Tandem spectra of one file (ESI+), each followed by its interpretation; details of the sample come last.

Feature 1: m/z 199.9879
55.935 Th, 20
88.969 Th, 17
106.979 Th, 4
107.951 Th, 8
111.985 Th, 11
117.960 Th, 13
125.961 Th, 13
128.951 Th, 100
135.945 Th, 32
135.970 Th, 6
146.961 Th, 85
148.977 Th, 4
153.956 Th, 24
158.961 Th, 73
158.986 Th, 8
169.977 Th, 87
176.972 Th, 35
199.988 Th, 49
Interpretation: Likely inorganic or metal-containing ion. RT 9.4 min.

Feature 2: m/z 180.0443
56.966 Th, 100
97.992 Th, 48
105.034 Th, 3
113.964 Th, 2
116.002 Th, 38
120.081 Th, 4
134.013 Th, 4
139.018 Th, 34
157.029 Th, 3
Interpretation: Likely calcium adduct ion: CaC6H10N3O+. RT 9.4 min.

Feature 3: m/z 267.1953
81.070 Th, 17 C6H9+
93.070 Th, 17 C7H9+
95.086 Th, 18 C7H11+
107.086 Th, 12 C8H11+
121.101 Th, 16 C9H13+
123.081 Th, 13 C8H11O+
133.101 Th, 16 C10H13+
137.096 Th, 12 C9H13O+
189.164 Th, 22 C14H21+
207.102 Th, 54
207.138 Th, 13 C13H19O2+
207.174 Th, 13 C14H23O+
217.159 Th, 17 C15H21O+
235.096 Th, 17
235.133 Th, 40
235.169 Th, 53 C15H23O2+
249.185 Th, 17 C16H25O2+
267.195 Th, 100 C16H27O3+ precursor
Interpretation: Ion formula C16H27O3+; adduct and structure open. RT 9.4 min.

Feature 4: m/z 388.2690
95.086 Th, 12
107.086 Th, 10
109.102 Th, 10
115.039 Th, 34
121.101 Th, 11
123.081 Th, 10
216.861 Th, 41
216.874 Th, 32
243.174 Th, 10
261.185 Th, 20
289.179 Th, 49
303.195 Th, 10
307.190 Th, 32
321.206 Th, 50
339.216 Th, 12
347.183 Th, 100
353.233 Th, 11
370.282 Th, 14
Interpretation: C20H38NO6+; most likely C20H34O6 as [M+NH4]+. No structure assigned. RT 9.4 min.

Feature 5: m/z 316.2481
81.070 Th, 18 C6H9+
85.065 Th, 10 C5H9O+
95.086 Th, 18 C7H11+
109.102 Th, 16 C8H13+
121.101 Th, 17 C9H13+
123.117 Th, 10 C9H15+
135.117 Th, 10 C10H15+
137.133 Th, 14 C10H17+
147.117 Th, 11 C11H15+
165.128 Th, 14 C11H17O+
203.179 Th, 29 C15H23+
220.964 Th, 24
249.185 Th, 17 C16H25O2+
256.141 Th, 11
266.220 Th, 14
267.195 Th, 100 C16H27O3+
275.163 Th, 26
281.211 Th, 10 C17H29O3+
Interpretation: C17H34NO4+; most likely C17H30O4 as [M+NH4]+. No structure assigned. RT 9.4 min.

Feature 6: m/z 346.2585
81.070 Th, 28 C6H9+
83.086 Th, 25 C6H11+
95.086 Th, 19 C7H11+
97.102 Th, 19 C7H13+
109.101 Th, 30 C8H13+
121.101 Th, 21 C9H13+
125.096 Th, 24 C8H13O+
204.131 Th, 19
229.158 Th, 22
251.200 Th, 46 C16H27O2+
261.185 Th, 45 C17H25O2+
265.180 Th, 29 C16H25O3+
279.196 Th, 48 C17H27O3+
297.168 Th, 20
297.206 Th, 100 C17H29O4+
305.172 Th, 63
315.216 Th, 20
329.176 Th, 22
Interpretation: C18H36NO5+; most likely C18H32O5 as [M+NH4]+. No structure assigned. RT 9.5 min.

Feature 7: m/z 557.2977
57.071 Th, 24 C4H9+
67.055 Th, 6 C5H7+
69.071 Th, 7 C5H9+
71.086 Th, 29 C5H11+
81.070 Th, 18 C6H9+
83.086 Th, 15 C6H11+
85.102 Th, 19 C6H13+
95.086 Th, 25 C7H11+
97.102 Th, 9 C7H13+
109.101 Th, 15 C8H13+
123.117 Th, 11 C9H15+
137.133 Th, 6 C10H17+
220.968 Th, 10
220.985 Th, 10
220.996 Th, 6 C3H9O9S+
239.237 Th, 40 C16H31O+
257.247 Th, 9
313.273 Th, 100
Interpretation: Ion formula C25H49O11S+; adduct and structure open. RT 9.5 min.

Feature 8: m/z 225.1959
69.070 Th, 2 C5H9+
81.071 Th, 2 C6H9+
83.086 Th, 4 C6H11+
95.086 Th, 3 C7H11+
100.113 Th, 23 C6H14N+
109.102 Th, 3 C8H13+
123.117 Th, 3 C9H15+
133.101 Th, 2 C10H13+
143.118 Th, 5 C7H15N2O+
147.117 Th, 5 C11H15+
151.112 Th, 2 C10H15O+
165.127 Th, 3 C11H17O+
175.112 Th, 2
183.117 Th, 3
193.122 Th, 5
207.138 Th, 2
220.958 Th, 3
225.196 Th, 100 C13H25N2O+ precursor
Interpretation: [M+H]+ of C13H24N2O; best candidate, uncertain: Dicyclohexylurea, O=C(NC1CCCCC1)NC1CCCCC1. RT 9.6 min.
Possible structures for C13H24N2O [M+H]+ (probability): Dicyclohexylurea, O=C(NC1CCCCC1)NC1CCCCC1: 68% | other: 32%

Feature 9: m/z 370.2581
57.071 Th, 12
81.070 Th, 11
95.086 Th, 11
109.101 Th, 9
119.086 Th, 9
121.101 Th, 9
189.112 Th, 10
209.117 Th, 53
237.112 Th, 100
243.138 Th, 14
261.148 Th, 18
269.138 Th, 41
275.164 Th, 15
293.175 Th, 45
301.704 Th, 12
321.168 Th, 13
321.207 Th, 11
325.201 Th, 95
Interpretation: Precursor loses C2H7N to 325.201. Fragments with one fitting formula: 121.101 C9H13+, 119.086 C9H11+, 109.101 C8H13+, 95.086 C7H11+, 81.070 C6H9+. Tentative formulas, best first: C20H36NO5+ (score 0.40, explains 57%). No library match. RT 9.6 min.

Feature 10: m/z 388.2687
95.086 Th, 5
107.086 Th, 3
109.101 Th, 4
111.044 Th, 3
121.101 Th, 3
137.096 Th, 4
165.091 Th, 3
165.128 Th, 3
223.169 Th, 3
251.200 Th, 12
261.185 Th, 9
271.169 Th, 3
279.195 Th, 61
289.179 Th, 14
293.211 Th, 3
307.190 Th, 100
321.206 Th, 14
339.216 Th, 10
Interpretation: C20H38NO6+; most likely C20H34O6 as [M+NH4]+. No structure assigned. RT 9.7 min.

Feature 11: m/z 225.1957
57.071 Th, 3 C4H9+
69.034 Th, 3 C4H5O+
69.071 Th, 5 C5H9+
81.070 Th, 4 C6H9+
83.086 Th, 9 C6H11+
95.086 Th, 5 C7H11+
97.102 Th, 4 C7H13+
100.112 Th, 24 C6H14N+
107.086 Th, 2 C8H11+
109.101 Th, 5 C8H13+
123.117 Th, 3 C9H15+
143.118 Th, 4 C7H15N2O+
147.117 Th, 3 C11H15+
167.143 Th, 35 C11H19O+
179.179 Th, 2
193.122 Th, 3
197.190 Th, 5
225.196 Th, 100 C13H25N2O+ precursor
Interpretation: [M+H]+ of C13H24N2O; best candidate, uncertain: Dicyclohexylurea, O=C(NC1CCCCC1)NC1CCCCC1. This scan alone may not settle the call. RT 9.7 min.
Possible structures for C13H24N2O [M+H]+ (probability): Dicyclohexylurea, O=C(NC1CCCCC1)NC1CCCCC1: 58% | other: 42%

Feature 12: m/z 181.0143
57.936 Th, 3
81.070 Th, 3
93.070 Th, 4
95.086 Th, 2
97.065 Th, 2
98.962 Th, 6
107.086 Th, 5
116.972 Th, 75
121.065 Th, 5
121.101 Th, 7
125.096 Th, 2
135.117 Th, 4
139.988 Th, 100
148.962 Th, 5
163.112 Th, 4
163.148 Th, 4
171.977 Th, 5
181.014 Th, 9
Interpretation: Likely inorganic or metal-containing ion. RT 9.7 min.

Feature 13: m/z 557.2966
57.071 Th, 20 C4H9+
69.071 Th, 8 C5H9+
71.086 Th, 17 C5H11+
81.071 Th, 9 C6H9+
83.086 Th, 11 C6H11+
85.102 Th, 17 C6H13+
95.086 Th, 26 C7H11+
109.102 Th, 17 C8H13+
119.085 Th, 5 C9H11+
123.117 Th, 9 C9H15+
220.969 Th, 8
220.985 Th, 19
220.998 Th, 10
221.009 Th, 9
239.237 Th, 36 C16H31O+
257.248 Th, 7 C16H33O2+
313.273 Th, 100 C19H37O3+
331.284 Th, 7
Interpretation: Probably SQMG 16:0, C25H48O11S, as [M+H]+. RT 9.8 min.

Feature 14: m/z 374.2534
95.086 Th, 11 C7H11+
187.148 Th, 10 C14H19+
215.143 Th, 19
229.159 Th, 10 C16H21O+
233.154 Th, 24
243.138 Th, 15 C16H19O2+
247.169 Th, 22 C16H23O2+
257.154 Th, 17 C17H21O2+
261.148 Th, 32 C16H21O3+
265.180 Th, 24 C16H25O3+
275.164 Th, 55 C17H23O3+
279.196 Th, 19 C17H27O3+
293.175 Th, 86 C17H25O4+
307.190 Th, 100
325.201 Th, 29 C18H29O5+
333.203 Th, 12
343.211 Th, 53 C18H31O6+
357.227 Th, 14 C19H33O6+
Interpretation: C19H36NO6+; most likely C19H32O6 as [M+NH4]+. No structure assigned. RT 9.8 min.

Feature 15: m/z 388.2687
95.086 Th, 23 C7H11+
109.102 Th, 16 C8H13+
119.086 Th, 24 C9H11+
137.096 Th, 43 C9H13O+
155.107 Th, 25 C9H15O2+
201.112 Th, 72 C10H17O4+
247.169 Th, 17
261.184 Th, 25
279.195 Th, 50
289.179 Th, 59
293.211 Th, 19
303.232 Th, 15
307.190 Th, 23 C18H27O4+
321.206 Th, 100
339.216 Th, 31 C19H31O5+
353.233 Th, 17 C20H33O5+
357.227 Th, 57
371.244 Th, 17 C20H35O6+
Interpretation: C20H38NO6+; most likely C20H34O6 as [M+NH4]+. No structure assigned. RT 9.8 min.

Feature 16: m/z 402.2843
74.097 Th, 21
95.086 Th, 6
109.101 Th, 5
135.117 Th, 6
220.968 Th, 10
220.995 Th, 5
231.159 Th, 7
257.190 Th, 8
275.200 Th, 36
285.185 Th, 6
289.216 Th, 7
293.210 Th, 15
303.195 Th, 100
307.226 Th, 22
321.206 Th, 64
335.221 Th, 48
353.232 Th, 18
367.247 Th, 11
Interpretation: Ion formula C21H40NO6+; adduct and structure open. RT 9.8 min.

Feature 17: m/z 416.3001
81.071 Th, 14 C6H9+
93.070 Th, 12 C7H9+
95.086 Th, 24 C7H11+
109.102 Th, 22 C8H13+
119.086 Th, 15 C9H11+
121.102 Th, 22 C9H13+
123.117 Th, 16 C9H15+
135.117 Th, 22 C10H15+
167.106 Th, 12 C10H15O2+
217.012 Th, 98
241.144 Th, 12 C13H21O4+
271.206 Th, 20 C19H27O+
289.216 Th, 100
303.231 Th, 25
317.211 Th, 18 C20H29O3+
335.221 Th, 84
349.238 Th, 17 C21H33O4+
367.248 Th, 72 C21H35O5+
Interpretation: C22H42NO6+; most likely C22H38O6 as [M+NH4]+. No structure assigned. This scan alone may not settle the call. RT 9.8 min.

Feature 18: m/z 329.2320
81.070 Th, 37 C6H9+
95.086 Th, 51 C7H11+
107.086 Th, 24 C8H11+
109.102 Th, 54 C8H13+
121.101 Th, 35 C9H13+
135.117 Th, 32 C10H15+
201.164 Th, 44 C15H21+
215.751 Th, 100
219.174 Th, 37 C15H23O+
247.169 Th, 34 C16H23O2+
251.201 Th, 76 C16H27O2+
265.180 Th, 53 C16H25O3+
269.154 Th, 31
279.195 Th, 29 C17H27O3+
283.190 Th, 49 C16H27O4+
297.148 Th, 29
297.206 Th, 49 C17H29O4+
311.201 Th, 23
Interpretation: C18H33O5+; most likely C18H32O5 as [M+H]+. No structure assigned. RT 9.9 min.

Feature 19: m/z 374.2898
81.071 Th, 18 C6H9+
83.086 Th, 11 C6H11+
95.086 Th, 20 C7H11+
109.102 Th, 27 C8H13+
121.101 Th, 11 C9H13+
123.117 Th, 14 C9H15+
217.124 Th, 100
261.222 Th, 11 C18H29O+
265.180 Th, 16
279.232 Th, 44 C18H31O2+
289.216 Th, 17 C19H29O2+
293.248 Th, 28 C19H33O2+
307.227 Th, 26 C19H31O3+
311.258 Th, 18 C19H35O3+
325.237 Th, 15
333.204 Th, 14
339.253 Th, 18
357.206 Th, 12
Interpretation: C20H40NO5+; most likely C20H36O5 as [M+NH4]+. No structure assigned. RT 9.9 min.

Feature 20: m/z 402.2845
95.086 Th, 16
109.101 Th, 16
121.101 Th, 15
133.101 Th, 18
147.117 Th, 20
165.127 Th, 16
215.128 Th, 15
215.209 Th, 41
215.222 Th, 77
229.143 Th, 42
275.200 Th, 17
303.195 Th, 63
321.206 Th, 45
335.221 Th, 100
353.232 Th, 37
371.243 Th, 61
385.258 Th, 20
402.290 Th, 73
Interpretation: Precursor loses NH3 to 385.258, CH5N to 371.243. Fragments with one fitting formula: 165.127 C11H17O+, 147.117 C11H15+, 133.101 C10H13+, 121.101 C9H13+, 109.101 C8H13+, 95.086 C7H11+. No confident formula. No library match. RT 10.0 min.

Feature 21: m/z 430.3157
81.070 Th, 60 C6H9+
95.086 Th, 64 C7H11+
97.065 Th, 40 C6H9O+
100.113 Th, 51
107.086 Th, 58 C8H11+
109.101 Th, 66 C8H13+
119.086 Th, 44 C9H11+
121.101 Th, 74 C9H13+
135.117 Th, 54 C10H15+
179.107 Th, 38 C11H15O2+
303.232 Th, 96 C20H31O2+
317.247 Th, 99
335.259 Th, 56 C21H35O3+
345.243 Th, 94 C22H33O3+
349.237 Th, 78 C21H33O4+
363.253 Th, 57 C22H35O4+
377.268 Th, 41
381.263 Th, 100
Interpretation: Ion formula C23H44NO6+; adduct and structure open. RT 10.0 min.

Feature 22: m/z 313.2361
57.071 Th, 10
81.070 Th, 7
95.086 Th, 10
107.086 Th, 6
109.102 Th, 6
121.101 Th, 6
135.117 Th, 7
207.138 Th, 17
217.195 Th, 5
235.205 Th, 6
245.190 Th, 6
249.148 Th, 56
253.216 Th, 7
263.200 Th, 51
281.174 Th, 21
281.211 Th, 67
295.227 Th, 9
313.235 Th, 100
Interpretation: Precursor loses H2O to 295.227, CH4O to 281.211, C2H4O2 to 253.216. Fragments with one fitting formula: 135.117 C10H15+, 121.101 C9H13+, 109.102 C8H13+, 107.086 C8H11+, 95.086 C7H11+, 81.070 C6H9+. No confident formula. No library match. RT 10.0 min.

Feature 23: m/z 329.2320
81.070 Th, 5 C6H9+
95.086 Th, 6 C7H11+
97.065 Th, 5 C6H9O+
109.102 Th, 5 C8H13+
113.060 Th, 6 C6H9O2+
121.101 Th, 6 C9H13+
125.060 Th, 5 C7H9O2+
135.117 Th, 6 C10H15+
195.174 Th, 31 C13H23O+
201.164 Th, 5 C15H21+
219.174 Th, 5 C15H23O+
229.159 Th, 5 C16H21O+
237.185 Th, 14 C15H25O2+
247.169 Th, 11 C16H23O2+
265.180 Th, 42 C16H25O3+
269.211 Th, 5 C16H29O3+
283.190 Th, 100 C16H27O4+
297.206 Th, 6 C17H29O4+
Interpretation: C18H33O5+; most likely C18H32O5 as [M+H]+. No structure assigned. RT 10.0 min.

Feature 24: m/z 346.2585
95.086 Th, 5 C7H11+
111.044 Th, 12 C6H7O2+
115.076 Th, 5 C6H11O2+
129.055 Th, 8 C6H9O3+
135.117 Th, 5 C10H15+
143.070 Th, 6 C7H11O3+
161.081 Th, 6 C7H13O4+
195.174 Th, 13 C13H23O+
201.164 Th, 6 C15H21+
219.174 Th, 5 C15H23O+
237.185 Th, 20 C15H25O2+
247.169 Th, 12 C16H23O2+
251.200 Th, 6 C16H27O2+
265.180 Th, 39 C16H25O3+
269.210 Th, 5
283.190 Th, 100 C16H27O4+
297.206 Th, 30 C17H29O4+
331.217 Th, 84
Interpretation: C18H36NO5+; most likely C18H32O5 as [M+NH4]+. No structure assigned. RT 10.1 min.

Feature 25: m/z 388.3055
58.066 Th, 30
91.055 Th, 100 C7H7+
95.086 Th, 35 C7H11+
109.101 Th, 34 C8H13+
123.117 Th, 34 C9H15+
220.960 Th, 39
220.977 Th, 54
220.990 Th, 33
221.000 Th, 29
279.195 Th, 33
293.247 Th, 39
296.331 Th, 70
307.190 Th, 28
307.263 Th, 40 C20H35O2+
311.222 Th, 32 C18H31O4+
321.204 Th, 28
347.220 Th, 68
388.304 Th, 49 C21H42NO5+ precursor
Interpretation: Best ion formula, uncertain: C21H42NO5+. This scan alone may not settle the call. RT 10.1 min.

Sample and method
Source given for the study: environmental samples
Preparation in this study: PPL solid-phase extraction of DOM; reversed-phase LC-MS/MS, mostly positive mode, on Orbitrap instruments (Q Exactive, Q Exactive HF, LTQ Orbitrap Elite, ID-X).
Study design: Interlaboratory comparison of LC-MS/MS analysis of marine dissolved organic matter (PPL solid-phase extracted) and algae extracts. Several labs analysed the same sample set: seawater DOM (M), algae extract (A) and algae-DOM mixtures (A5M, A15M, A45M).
Sample metadata: extract: PPL solid-phase extraction; method: laboratory 8; material: marine dissolved organic matter, PPL extract
Dataset: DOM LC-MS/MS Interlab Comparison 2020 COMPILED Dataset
